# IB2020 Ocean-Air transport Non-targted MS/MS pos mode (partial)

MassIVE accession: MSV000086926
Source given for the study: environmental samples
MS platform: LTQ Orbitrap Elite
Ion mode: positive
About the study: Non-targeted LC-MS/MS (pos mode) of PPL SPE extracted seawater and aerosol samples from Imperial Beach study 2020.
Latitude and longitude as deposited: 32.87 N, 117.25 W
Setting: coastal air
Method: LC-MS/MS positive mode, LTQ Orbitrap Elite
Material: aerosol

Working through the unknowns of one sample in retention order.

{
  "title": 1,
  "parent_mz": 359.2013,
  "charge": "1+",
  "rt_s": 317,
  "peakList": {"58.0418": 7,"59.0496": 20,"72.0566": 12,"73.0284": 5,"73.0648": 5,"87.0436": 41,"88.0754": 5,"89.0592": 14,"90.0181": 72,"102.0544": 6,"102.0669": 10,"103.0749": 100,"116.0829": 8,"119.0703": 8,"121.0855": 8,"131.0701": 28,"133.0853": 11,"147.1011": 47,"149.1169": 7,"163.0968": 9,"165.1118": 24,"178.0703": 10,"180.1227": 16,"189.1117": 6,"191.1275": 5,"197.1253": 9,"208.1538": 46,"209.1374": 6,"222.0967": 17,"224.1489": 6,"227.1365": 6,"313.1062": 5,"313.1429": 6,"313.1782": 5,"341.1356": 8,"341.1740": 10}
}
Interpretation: Fragments with one fitting formula: 165.1118 C7H17O4+, 163.0968 C8H11N4+, 149.1169 C7H17O3+, 147.1011 C7H15O3+, 133.0853 C6H13O3+, 131.0701 C6H11O3+, 121.0855 C5H13O3+, 119.0703 C5H11O3+, 103.0749 C5H11O2+, 102.0544 C4H8NO2+, 89.0592 C4H9O2+, 88.0754 C4H10NO+, 87.0436 C4H7O2+, 73.0648 C4H9O+, 73.0284 C3H5O2+. No formula scored well. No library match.

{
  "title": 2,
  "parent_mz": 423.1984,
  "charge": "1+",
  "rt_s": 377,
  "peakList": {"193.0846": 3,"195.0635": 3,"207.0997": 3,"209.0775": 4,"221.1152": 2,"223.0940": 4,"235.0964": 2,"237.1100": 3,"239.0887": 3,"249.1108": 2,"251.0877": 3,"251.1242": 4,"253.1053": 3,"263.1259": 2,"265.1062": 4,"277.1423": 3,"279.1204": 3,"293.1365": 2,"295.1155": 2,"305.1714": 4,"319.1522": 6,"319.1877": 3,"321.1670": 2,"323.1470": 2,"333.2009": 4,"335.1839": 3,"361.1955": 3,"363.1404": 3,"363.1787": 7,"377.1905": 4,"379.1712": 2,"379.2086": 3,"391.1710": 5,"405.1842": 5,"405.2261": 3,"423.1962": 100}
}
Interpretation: Best ion formula, uncertain: C20H32NaO8+. A better scan would help confirm this. Estimated probability 0.76.
Assigned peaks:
  m/z 193.0846 C11H13O3+
  m/z 209.0775 C9H14NaO4+
  m/z 223.0940 C10H16NaO4+
  m/z 235.0964 C13H15O4+
  m/z 239.0887 C10H16NaO5+
  m/z 249.1108 C14H17O4+
  m/z 251.0877 C11H16NaO5+
  m/z 251.1242 C12H20NaO4+
  m/z 253.1053 C13H17O5+
  m/z 263.1259 C15H19O4+
  m/z 265.1062 C14H17O5+
  m/z 277.1423 C16H21O4+
  m/z 293.1365 C16H21O5+
  m/z 305.1714 C16H26NaO4+
  m/z 319.1522 C18H23O5+
  m/z 319.1877 C17H28NaO4+
  m/z 321.1670 C16H26NaO5+
  m/z 323.1470 C17H23O6+
  m/z 335.1839 C19H27O5+
  m/z 363.1404 C17H24NaO7+
  m/z 363.1787 C20H27O6+
  m/z 379.1712 C18H28NaO7+
  m/z 379.2086 C19H32NaO6+
  m/z 391.1710 C19H28NaO7+
  m/z 423.1962 C20H32NaO8+ precursor

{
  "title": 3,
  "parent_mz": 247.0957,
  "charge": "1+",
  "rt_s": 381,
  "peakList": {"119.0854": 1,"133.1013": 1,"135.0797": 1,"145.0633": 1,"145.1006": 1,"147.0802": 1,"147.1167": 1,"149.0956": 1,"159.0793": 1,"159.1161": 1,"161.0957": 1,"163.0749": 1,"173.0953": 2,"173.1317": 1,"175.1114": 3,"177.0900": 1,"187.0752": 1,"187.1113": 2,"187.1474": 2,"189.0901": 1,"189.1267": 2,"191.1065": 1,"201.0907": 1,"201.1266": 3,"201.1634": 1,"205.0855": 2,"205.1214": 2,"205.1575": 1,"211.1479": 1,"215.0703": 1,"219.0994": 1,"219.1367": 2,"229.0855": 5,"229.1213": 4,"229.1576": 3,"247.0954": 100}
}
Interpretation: Likely formula C14H14O4 ([M+H]+, ion C14H15O4+). Estimated probability 0.76.
Assigned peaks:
  m/z 119.0854 C9H11+
  m/z 133.1013 C10H13+
  m/z 135.0797 C9H11O+
  m/z 145.0633 C10H9O+
  m/z 145.1006 C11H13+
  m/z 147.0802 C10H11O+
  m/z 147.1167 C11H15+
  m/z 149.0956 C10H13O+
  m/z 159.0793 C11H11O+
  m/z 159.1161 C12H15+
  m/z 161.0957 C11H13O+
  m/z 163.0749 C10H11O2+
  m/z 173.0953 C12H13O+
  m/z 175.1114 C12H15O+
  m/z 177.0900 C11H13O2+
  m/z 187.0752 C12H11O2+
  m/z 189.0901 C12H13O2+
  m/z 191.1065 C12H15O2+
  m/z 201.0907 C13H13O2+
  m/z 205.0855 C12H13O3+
  m/z 215.0703 C13H11O3+
  m/z 229.0855 C14H13O3+
  m/z 247.0954 C14H15O4+ precursor

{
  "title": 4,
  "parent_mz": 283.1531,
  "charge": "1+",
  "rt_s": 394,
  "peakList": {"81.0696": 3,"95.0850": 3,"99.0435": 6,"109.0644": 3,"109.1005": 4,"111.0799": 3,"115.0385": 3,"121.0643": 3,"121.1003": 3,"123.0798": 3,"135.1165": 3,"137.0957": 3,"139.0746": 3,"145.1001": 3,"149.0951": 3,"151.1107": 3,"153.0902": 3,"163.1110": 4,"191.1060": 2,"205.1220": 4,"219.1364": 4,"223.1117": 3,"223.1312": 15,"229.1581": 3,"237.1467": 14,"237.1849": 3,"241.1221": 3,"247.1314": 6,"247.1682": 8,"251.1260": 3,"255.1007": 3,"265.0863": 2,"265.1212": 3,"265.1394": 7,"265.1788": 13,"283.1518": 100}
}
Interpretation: Likely formula C15H22O5 ([M+H]+, ion C15H23O5+). Estimated probability 0.77.
Structure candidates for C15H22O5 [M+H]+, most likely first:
  0.21 artemisinin, CC1CCC2C(C)C(=O)OC3OC4(C)CCC1C32OO4
  0.79 not listed
Assigned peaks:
  m/z 81.0696 C6H9+
  m/z 95.0850 C7H11+
  m/z 99.0435 C5H7O2+
  m/z 109.0644 C7H9O+
  m/z 109.1005 C8H13+
  m/z 111.0799 C7H11O+
  m/z 115.0385 C5H7O3+
  m/z 121.0643 C8H9O+
  m/z 121.1003 C9H13+
  m/z 123.0798 C8H11O+
  m/z 135.1165 C10H15+
  m/z 137.0957 C9H13O+
  m/z 139.0746 C8H11O2+
  m/z 145.1001 C11H13+
  m/z 149.0951 C10H13O+
  m/z 151.1107 C10H15O+
  m/z 153.0902 C9H13O2+
  m/z 163.1110 C11H15O+
  m/z 191.1060 C12H15O2+
  m/z 205.1220 C13H17O2+
  m/z 219.1364 C14H19O2+
  m/z 223.1312 C13H19O3+
  m/z 237.1467 C14H21O3+
  m/z 247.1314 C15H19O3+
  m/z 251.1260 C14H19O4+
  m/z 283.1518 C15H23O5+ precursor

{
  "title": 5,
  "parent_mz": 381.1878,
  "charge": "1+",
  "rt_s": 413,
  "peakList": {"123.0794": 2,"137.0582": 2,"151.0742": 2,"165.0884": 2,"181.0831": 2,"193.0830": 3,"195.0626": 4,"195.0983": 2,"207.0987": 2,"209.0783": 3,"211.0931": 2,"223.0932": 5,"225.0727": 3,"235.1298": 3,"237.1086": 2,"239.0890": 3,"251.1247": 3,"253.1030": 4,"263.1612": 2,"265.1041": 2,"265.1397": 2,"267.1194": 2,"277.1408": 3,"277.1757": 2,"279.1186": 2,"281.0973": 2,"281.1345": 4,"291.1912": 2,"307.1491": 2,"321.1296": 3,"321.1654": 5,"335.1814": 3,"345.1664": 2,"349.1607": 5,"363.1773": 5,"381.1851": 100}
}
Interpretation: Best ion formula, uncertain: C18H30NaO7+. Estimated probability 0.59.
Assigned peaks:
  m/z 123.0794 C8H11O+
  m/z 151.0742 C9H11O2+
  m/z 165.0884 C8H14NaO2+
  m/z 181.0831 C8H14NaO3+
  m/z 193.0830 C9H14NaO3+
  m/z 195.0626 C8H12NaO4+
  m/z 195.0983 C9H16NaO3+
  m/z 207.0987 C10H16NaO3+
  m/z 209.0783 C9H14NaO4+
  m/z 211.0931 C9H16NaO4+
  m/z 223.0932 C10H16NaO4+
  m/z 225.0727 C9H14NaO5+
  m/z 235.1298 C12H20NaO3+
  m/z 237.1086 C11H18NaO4+
  m/z 239.0890 C10H16NaO5+
  m/z 251.1247 C12H20NaO4+
  m/z 253.1030 C11H18NaO5+
  m/z 263.1612 C14H24NaO3+
  m/z 265.1041 C12H18NaO5+
  m/z 265.1397 C13H22NaO4+
  m/z 267.1194 C12H20NaO5+
  m/z 277.1408 C14H22NaO4+
  m/z 277.1757 C15H26NaO3+
  m/z 279.1186 C13H20NaO5+
  m/z 281.1345 C13H22NaO5+
  m/z 291.1912 C16H28NaO3+
  m/z 321.1296 C15H22NaO6+
  m/z 321.1654 C16H26NaO5+
  m/z 335.1814 C17H28NaO5+
  m/z 349.1607 C17H26NaO6+
  m/z 363.1773 C18H28NaO6+
  m/z 381.1851 C18H30NaO7+ precursor

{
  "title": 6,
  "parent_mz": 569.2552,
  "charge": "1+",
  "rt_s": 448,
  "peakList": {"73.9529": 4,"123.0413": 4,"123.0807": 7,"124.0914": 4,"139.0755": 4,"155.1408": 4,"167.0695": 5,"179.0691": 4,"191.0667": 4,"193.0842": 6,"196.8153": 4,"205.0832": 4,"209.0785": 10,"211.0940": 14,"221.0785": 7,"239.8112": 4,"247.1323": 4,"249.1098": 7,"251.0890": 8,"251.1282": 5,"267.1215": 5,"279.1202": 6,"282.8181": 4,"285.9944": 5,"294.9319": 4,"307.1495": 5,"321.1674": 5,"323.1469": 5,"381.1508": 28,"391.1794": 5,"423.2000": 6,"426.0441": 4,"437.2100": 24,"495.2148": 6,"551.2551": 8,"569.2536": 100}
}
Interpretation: Best ion formula, uncertain: C26H42NaO12+. Estimated probability 0.57.
Assigned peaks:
  m/z 123.0413 C5H8NaO2+
  m/z 123.0807 C8H11O+
  m/z 139.0755 C8H11O2+
  m/z 167.0695 C9H11O3+
  m/z 179.0691 C10H11O3+
  m/z 191.0667 C9H12NaO3+
  m/z 193.0842 C11H13O3+
  m/z 205.0832 C10H14NaO3+
  m/z 209.0785 C9H14NaO4+
  m/z 211.0940 C9H16NaO4+
  m/z 221.0785 C10H14NaO4+
  m/z 247.1323 C15H19O3+
  m/z 249.1098 C12H18NaO4+
  m/z 251.0890 C11H16NaO5+
  m/z 267.1215 C14H19O5+
  m/z 279.1202 C13H20NaO5+
  m/z 285.9944 C10H6O10+•
  m/z 307.1495 C15H24NaO5+
  m/z 323.1469 C17H23O6+
  m/z 381.1508 C17H26NaO8+
  m/z 391.1794 C14H31O12+
  m/z 423.2000 C22H31O8+
  m/z 569.2536 C26H42NaO12+ precursor

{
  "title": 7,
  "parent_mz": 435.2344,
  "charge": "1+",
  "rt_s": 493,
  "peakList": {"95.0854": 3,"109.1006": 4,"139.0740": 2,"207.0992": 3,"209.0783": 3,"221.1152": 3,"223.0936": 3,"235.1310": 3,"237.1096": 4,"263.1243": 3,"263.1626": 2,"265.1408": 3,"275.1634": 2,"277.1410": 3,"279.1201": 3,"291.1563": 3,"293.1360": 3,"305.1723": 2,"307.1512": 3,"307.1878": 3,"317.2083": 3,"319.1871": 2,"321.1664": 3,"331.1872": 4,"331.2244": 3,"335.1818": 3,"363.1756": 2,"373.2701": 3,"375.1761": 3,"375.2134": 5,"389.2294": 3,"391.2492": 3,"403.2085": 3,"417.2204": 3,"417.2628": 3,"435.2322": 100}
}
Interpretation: Best ion formula, uncertain: C22H36NaO7+. Estimated probability 0.59.
Assigned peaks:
  m/z 95.0854 C7H11+
  m/z 109.1006 C8H13+
  m/z 139.0740 C8H11O2+
  m/z 207.0992 C10H16NaO3+
  m/z 209.0783 C9H14NaO4+
  m/z 223.0936 C10H16NaO4+
  m/z 237.1096 C11H18NaO4+
  m/z 263.1243 C13H20NaO4+
  m/z 263.1626 C16H23O3+
  m/z 265.1408 C13H22NaO4+
  m/z 275.1634 C17H23O3+
  m/z 277.1410 C14H22NaO4+
  m/z 279.1201 C13H20NaO5+
  m/z 291.1563 C15H24NaO4+
  m/z 307.1512 C15H24NaO5+
  m/z 307.1878 C16H28NaO4+
  m/z 317.2083 C18H30NaO3+
  m/z 319.1871 C17H28NaO4+
  m/z 321.1664 C16H26NaO5+
  m/z 331.1872 C18H28NaO4+
  m/z 335.1818 C17H28NaO5+
  m/z 363.1756 C18H28NaO6+
  m/z 375.1761 C19H28NaO6+
  m/z 375.2134 C20H32NaO5+
  m/z 389.2294 C21H34NaO5+
  m/z 403.2085 C21H32NaO6+
  m/z 435.2322 C22H36NaO7+ precursor

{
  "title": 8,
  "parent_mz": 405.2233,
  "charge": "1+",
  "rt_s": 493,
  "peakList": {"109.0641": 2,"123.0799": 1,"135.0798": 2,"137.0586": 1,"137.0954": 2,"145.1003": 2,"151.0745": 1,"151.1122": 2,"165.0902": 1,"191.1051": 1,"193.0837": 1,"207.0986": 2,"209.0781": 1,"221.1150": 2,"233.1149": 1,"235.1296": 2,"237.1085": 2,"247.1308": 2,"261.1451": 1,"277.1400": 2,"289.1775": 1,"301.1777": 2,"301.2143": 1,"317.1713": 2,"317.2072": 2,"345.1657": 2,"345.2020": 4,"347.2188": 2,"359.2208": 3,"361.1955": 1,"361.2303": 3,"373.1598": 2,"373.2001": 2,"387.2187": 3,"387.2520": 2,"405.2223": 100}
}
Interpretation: Best ion formula, uncertain: C21H34NaO6+. Estimated probability 0.80.
Assigned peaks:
  m/z 109.0641 C7H9O+
  m/z 123.0799 C8H11O+
  m/z 135.0798 C9H11O+
  m/z 137.0586 C8H9O2+
  m/z 137.0954 C9H13O+
  m/z 145.1003 C11H13+
  m/z 151.0745 C9H11O2+
  m/z 151.1122 C10H15O+
  m/z 165.0902 C10H13O2+
  m/z 191.1051 C12H15O2+
  m/z 193.0837 C9H14NaO3+
  m/z 207.0986 C10H16NaO3+
  m/z 209.0781 C9H14NaO4+
  m/z 233.1149 C12H18NaO3+
  m/z 235.1296 C12H20NaO3+
  m/z 237.1085 C11H18NaO4+
  m/z 261.1451 C14H22NaO3+
  m/z 277.1400 C14H22NaO4+
  m/z 301.1777 C19H25O3+
  m/z 301.2143 C20H29O2+
  m/z 317.1713 C17H26NaO4+
  m/z 317.2072 C18H30NaO3+
  m/z 345.1657 C18H26NaO5+
  m/z 345.2020 C19H30NaO4+
  m/z 347.2188 C19H32NaO4+
  m/z 405.2223 C21H34NaO6+ precursor
